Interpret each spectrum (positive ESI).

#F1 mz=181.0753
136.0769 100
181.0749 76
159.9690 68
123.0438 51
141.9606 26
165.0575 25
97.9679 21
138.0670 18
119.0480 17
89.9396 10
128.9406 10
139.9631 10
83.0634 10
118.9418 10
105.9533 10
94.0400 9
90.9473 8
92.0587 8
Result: Not annotated. It comes off at 0.7 min.

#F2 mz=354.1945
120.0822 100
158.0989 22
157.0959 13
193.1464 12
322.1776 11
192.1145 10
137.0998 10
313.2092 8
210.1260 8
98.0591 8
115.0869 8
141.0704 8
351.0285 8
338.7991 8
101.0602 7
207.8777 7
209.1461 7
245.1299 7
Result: Fragments with one fitting formula: 141.0704 C11H9+, 115.0869 C5H11N2O+, 101.0602 C5H9O2+. It comes off at 3.1 min.

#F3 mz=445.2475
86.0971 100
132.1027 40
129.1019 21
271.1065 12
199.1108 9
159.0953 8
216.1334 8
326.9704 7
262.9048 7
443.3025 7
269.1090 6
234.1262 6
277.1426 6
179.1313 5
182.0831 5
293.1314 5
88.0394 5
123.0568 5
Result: Fragments with one fitting formula: 129.1019 C6H13N2O+, 88.0394 C3H6NO2+. It comes off at 3.3 min.

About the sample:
Organism or sample type: Homo sapiens
MS platform: maXis 4G
Preparation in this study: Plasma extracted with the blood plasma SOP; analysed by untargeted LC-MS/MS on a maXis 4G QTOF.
Material: blood plasma
Clinical group: healthy
Title: Nobel twin study blood plasma
